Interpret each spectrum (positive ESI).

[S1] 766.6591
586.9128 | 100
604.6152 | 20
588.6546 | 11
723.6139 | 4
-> Composition C46H88NO7+; not identified further. A better scan would help confirm this. Some main peaks are unassigned, so the spectrum may be mixed. It comes off at 1421 s.

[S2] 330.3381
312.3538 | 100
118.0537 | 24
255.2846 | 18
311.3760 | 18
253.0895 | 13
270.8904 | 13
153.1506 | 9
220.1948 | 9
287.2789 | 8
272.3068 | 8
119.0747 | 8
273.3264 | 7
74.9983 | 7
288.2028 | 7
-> Best ion formula, uncertain: C20H44NO2+. Some main peaks are unassigned, so the spectrum may be mixed. It comes off at 1433 s.

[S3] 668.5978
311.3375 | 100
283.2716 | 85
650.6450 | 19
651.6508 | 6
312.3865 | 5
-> Composition C42H79NNaO3+; not identified further. Another ion of the same compound would help confirm this. It comes off at 1431 s.

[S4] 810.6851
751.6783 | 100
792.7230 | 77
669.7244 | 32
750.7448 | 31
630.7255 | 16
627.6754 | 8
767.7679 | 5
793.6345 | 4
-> Best ion formula, uncertain: C48H92NO8+. Some main peaks are unassigned, so the spectrum may be mixed. It comes off at 1430 s.

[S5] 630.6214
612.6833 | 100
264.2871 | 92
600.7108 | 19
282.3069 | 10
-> Composition C42H80NO2+; not identified further. A better scan would help confirm this. Some main peaks are unassigned, so the spectrum may be mixed. It comes off at 1421 s.

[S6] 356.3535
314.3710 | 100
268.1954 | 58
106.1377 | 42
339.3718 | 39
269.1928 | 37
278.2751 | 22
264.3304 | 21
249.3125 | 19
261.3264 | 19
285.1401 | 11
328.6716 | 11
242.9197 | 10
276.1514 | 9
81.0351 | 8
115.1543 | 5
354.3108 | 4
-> Best ion formula, uncertain: C22H46NO2+. Some main peaks are unassigned, so the spectrum may be mixed. It comes off at 1428 s.

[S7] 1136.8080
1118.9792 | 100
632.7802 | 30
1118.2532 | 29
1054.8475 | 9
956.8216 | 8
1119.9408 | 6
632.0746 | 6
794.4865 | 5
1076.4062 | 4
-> Best ion formula, uncertain: C60H114NO18+. A better scan would help confirm this. Some main peaks are unassigned, so the spectrum may be mixed. It comes off at 1432 s.

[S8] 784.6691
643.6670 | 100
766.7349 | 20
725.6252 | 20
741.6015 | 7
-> Likely the lipid HexCer 40:0;O3 (C46H91NO9, [M+H-H2O]+). A better scan would help confirm this. Estimated probability 0.71. It comes off at 1429 s.

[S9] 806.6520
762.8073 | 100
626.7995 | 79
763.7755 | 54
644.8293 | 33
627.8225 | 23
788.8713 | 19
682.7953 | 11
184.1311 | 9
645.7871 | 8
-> Composition C46H89NNaO8+; not identified further. Another ion of the same compound would help confirm this. It comes off at 1420 s.

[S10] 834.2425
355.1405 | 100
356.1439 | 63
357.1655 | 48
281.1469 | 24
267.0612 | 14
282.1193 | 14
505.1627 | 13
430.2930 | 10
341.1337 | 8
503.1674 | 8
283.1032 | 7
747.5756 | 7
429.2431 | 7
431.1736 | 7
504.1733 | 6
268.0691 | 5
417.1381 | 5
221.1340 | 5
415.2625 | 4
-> Reads as siloxane background ion. A better scan would help confirm this. Estimated probability 0.93. It comes off at 1426 s.

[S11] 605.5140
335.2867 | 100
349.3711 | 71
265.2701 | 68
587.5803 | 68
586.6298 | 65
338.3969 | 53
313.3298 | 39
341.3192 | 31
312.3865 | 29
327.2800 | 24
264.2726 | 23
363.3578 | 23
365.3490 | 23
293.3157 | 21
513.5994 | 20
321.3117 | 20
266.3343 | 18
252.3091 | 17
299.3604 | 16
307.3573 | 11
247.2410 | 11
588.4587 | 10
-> Best ion formula, uncertain: C36H70NaO5+. Another ion of the same compound would help confirm this. It comes off at 1436 s.

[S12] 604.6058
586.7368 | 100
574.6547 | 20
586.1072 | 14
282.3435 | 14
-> Best ion formula, uncertain: C40H78NO2+. A better scan would help confirm this. Some main peaks are unassigned, so the spectrum may be mixed. It comes off at 1424 s.

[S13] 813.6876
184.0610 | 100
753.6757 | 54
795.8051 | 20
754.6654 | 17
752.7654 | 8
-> Best ion formula, uncertain: C47H94N2O6P+. It comes off at 1427 s.

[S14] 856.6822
184.0171 | 100 = C7H7NO3P+
796.7072 | 54
812.6321 | 38 = C47H89O8P+•
797.6934 | 34
813.6149 | 19
798.7463 | 14
769.5743 | 8
795.8433 | 8
714.6650 | 7
838.7041 | 6
672.6624 | 5
-> Best ion formula, uncertain: C49H95NO8P+. Estimated probability 0.58. It comes off at 1436 s.

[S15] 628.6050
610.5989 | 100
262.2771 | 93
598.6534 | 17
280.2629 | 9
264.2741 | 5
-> Composition C42H78NO2+; not identified further. A better scan would help confirm this. Some main peaks are unassigned, so the spectrum may be mixed. It comes off at 1429 s.

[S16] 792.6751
264.2701 | 100 = C18H34N+
252.2702 | 12 = C17H34N+
282.2808 | 12 = C18H36NO+
614.6271 | 5 = C42H80NO+
-> Likely the lipid HexCer 42:2;O2 (C48H91NO8, [M+H-H2O]+). Estimated probability 0.82. It comes off at 1418 s.

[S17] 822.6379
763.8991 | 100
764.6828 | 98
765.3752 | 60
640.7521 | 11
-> Best ion formula, uncertain: C46H90NNaO7P+. A better scan would help confirm this. Some main peaks are unassigned, so the spectrum may be mixed. It comes off at 1438 s.

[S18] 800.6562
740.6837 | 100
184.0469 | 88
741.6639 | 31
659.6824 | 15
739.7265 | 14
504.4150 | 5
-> Best ion formula, uncertain: C46H91NO7P+. A better scan would help confirm this. It comes off at 1439 s.

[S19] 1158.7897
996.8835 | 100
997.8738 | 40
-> Best ion formula, uncertain: C60H113NNaO18+. Another ion of the same compound would help confirm this. It comes off at 1433 s.

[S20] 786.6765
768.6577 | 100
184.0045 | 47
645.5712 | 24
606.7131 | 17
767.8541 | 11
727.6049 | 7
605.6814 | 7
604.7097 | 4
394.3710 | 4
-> Best ion formula, uncertain: C46H90NO8+. The selected precursor is its M+2 isotope peak. It comes off at 1424 s.

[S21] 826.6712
184.0742 | 100 = C5H15NO4P+
766.5890 | 36 = C45H83O7P+•
146.9825 | 25
642.6066 | 25
620.6087 | 13
767.5909 | 11
641.6047 | 6
643.6097 | 5
-> Ion C48H93NO7P+, likely [M+H]+ of C48H92NO7P; structure open. Class: Glycerophospholipids. Estimated probability 0.89. It comes off at 1438 s.

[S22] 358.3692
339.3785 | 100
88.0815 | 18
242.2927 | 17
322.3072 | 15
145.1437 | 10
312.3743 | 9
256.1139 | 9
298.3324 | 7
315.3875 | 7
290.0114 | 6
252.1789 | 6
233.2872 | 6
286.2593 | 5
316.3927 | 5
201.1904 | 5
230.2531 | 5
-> Best ion formula, uncertain: C22H48NO2+. Some main peaks are unassigned, so the spectrum may be mixed. It comes off at 1431 s.

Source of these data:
Organism: Homo sapiens
Acquired on: LTQ Orbitrap Velos
Sample: time: 48 h; treatment: viral protein NSP5 C145A mutant plasmid; material: cells; strain: HEK293T
Data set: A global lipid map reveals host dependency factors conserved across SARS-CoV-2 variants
